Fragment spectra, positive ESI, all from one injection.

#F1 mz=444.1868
Strong: 409.1460	391.1378 [C20H23O8+ (loss of 2 H2O + NH3)]	363.1440 [C19H23O7+ (loss of CH7NO3)]	349.1282 [C18H21O7+ (loss of C2H9NO3)]	377.1212	331.1173 [C18H19O6+ (loss of C2H11NO4)] | Medium: 345.1334 [C19H21O6+ (loss of CH9NO4)]	303.1226 [C17H19O5+ (loss of C3H11NO5)]	381.1542 [C19H25O8+ (loss of CH5NO2)]	391.1769	359.1125 [C19H19O7+ (loss of CH11NO3)]	427.1597 [C20H27O10+ (loss of NH3)]	317.1381 [C18H21O5+ (loss of C2H9NO5)]	331.1541 [C19H23O5+ (loss of CH7NO5)]
Identity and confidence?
Ion C20H30NO10+, likely [M+NH4]+ of C20H26O10; structure open. Observed at 325 s.

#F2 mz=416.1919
Strong: 398.2696	190.1591 [C13H20N+]	274.2165 | Medium: 381.1561 [C19H25O8+ (loss of H2O + NH3)]	363.1454 [C19H23O7+ (loss of 2 H2O + NH3)]	189.0762 [C8H13O5+]	303.1232 [C17H19O5+ (loss of C2H11NO4)]	335.1500 [C18H23O6+ (loss of CH7NO3)]	321.1344 [C17H21O6+ (loss of C2H9NO3)]	349.1296 [C18H21O7+ (loss of CH9NO2)]	275.1288 [C16H19O4+ (loss of C3H11NO5)]	331.1188 [C18H19O6+ (loss of CH11NO3)]	353.1606 [C18H25O7+ (loss of CH5NO2)]	138.1278
Identity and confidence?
The ion is C19H30NO9+. Observed at 326 s.

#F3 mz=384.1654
Strong: 349.1656	349.1277 [C18H21O7+ (loss of H2O + NH3)]	367.1383 [C18H23O8+ (loss of NH3)]	331.1541	303.1588	321.1332 [C17H21O6+ (loss of CH5NO2)]	367.1766	303.1225 [C17H19O5+ (loss of CH7NO3)] | Medium: 289.1069 [C16H17O5+ (loss of C2H9NO3)]	331.1169 [C18H19O6+ (loss of 2 H2O + NH3)]	271.1328 [C17H19O3+ (loss of CH7NO5)]	285.1483	275.1281 [C16H19O4+ (loss of C2H7NO4)]	255.1702
What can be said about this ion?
The ion is C18H26NO8+. Observed at 330 s.

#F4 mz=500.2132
Strong: 465.1787	447.1619	387.1437 [C21H23O7+ (loss of C2H11NO4)]	419.1738	433.1522	341.1391 [C20H21O5+ (loss of C3H13NO6)]	369.1339 [C21H21O6+ (loss of C2H13NO5)]	405.1565 [C21H25O8+ (loss of C2H9NO3)]	401.1602 [C22H25O7+ (loss of CH9NO4)]	327.1219 | Medium: 359.1501 [C20H23O6+ (loss of C3H11NO5)]	373.1259	313.1438	281.1169
Which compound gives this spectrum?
Ion C23H34NO11+, likely [M+NH4]+ of C23H30O11; structure open. Observed at 330 s.

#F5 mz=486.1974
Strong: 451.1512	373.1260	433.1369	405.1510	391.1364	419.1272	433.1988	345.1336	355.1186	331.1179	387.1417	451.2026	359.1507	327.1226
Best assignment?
The ion is C22H32NO11+. This scan alone may not settle the call. Observed at 331 s.

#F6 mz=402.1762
Strong: 187.9706	258.0487	367.1385 [C18H23O8+ (loss of H2O + NH3)] | Medium: 307.1169 [C16H19O6+ (loss of C2H9NO3)]	385.1115	321.1333 [C17H21O6+ (loss of CH7NO3)]	349.1279 [C18H21O7+ (loss of 2 H2O + NH3)]	339.1442 [C17H23O7+ (loss of CH5NO2)]	289.1067 [C16H17O5+ (loss of C2H11NO4)]	335.1118 [C17H19O7+ (loss of CH9NO2)]	261.1119 [C15H17O4+ (loss of C3H11NO5)]	349.1653	353.1228 [C17H21O8+ (loss of CH7NO)]	367.1765
Annotation?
Ion C18H28NO9+, likely [M+NH4]+ of C18H24O9; structure open. Observed at 333 s.

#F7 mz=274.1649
Strong: 210.1125 [C11H16NO3+ (loss of C2H8O2)]	242.1387 [C12H20NO4+ (loss of CH4O)]	114.0914 [C6H12NO+ (loss of C7H12O4)]	96.0808 [C6H10N+ (loss of C7H14O5)]	228.1232 [C11H18NO4+ (loss of C2H6O)]	114.0550 [C5H8NO2+ (loss of C8H16O3)] | Medium: 101.0597 [C5H9O2+ (loss of C8H15NO3)]	129.0546 [C6H9O3+ (loss of C7H15NO2)]	129.0910 [C7H13O2+ (loss of C6H11NO3)]	182.1176 [C10H16NO2+ (loss of C3H8O3)]	274.1645 [C13H24NO5+ precursor]	214.1438 [C11H20NO3+ (loss of C2H4O2)]	97.0648 [C6H9O+ (loss of C7H15NO4)]	146.1176 [C7H16NO2+ (loss of C6H8O3)]
Which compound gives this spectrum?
Tentatively 6-[(6-methoxy-6-oxohexyl)amino]-6-oxohexanoic acid, COC(=O)CCCCCNC(=O)CCCCC(=O)O or a related isomer (C13H23NO5, [M+H]+). Class: Fatty Acyls. Observed at 336 s.
Candidates for C13H23NO5 [M+H]+, with the chance of each: COC(=O)CCCCCNC(=O)CCCC(=O)OC (in silico) 11%; 6-[(6-methoxy-6-oxohexyl)amino]-6-oxohexanoic acid, COC(=O)CCCCCNC(=O)CCCCC(=O)O 4%; none of these 85%

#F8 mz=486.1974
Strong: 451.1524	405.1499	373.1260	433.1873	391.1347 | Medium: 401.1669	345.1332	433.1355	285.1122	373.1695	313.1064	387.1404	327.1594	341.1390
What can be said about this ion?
The ion is C22H32NO11+. Observed at 337 s.

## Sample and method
Source given for the study: environmental samples
Instrument: Q Exactive
Extract: solid phase extraction (PPL), methanol
Method: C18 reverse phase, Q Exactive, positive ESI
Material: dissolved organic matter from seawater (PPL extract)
Data set: Lab ETNP 2017 and 2018
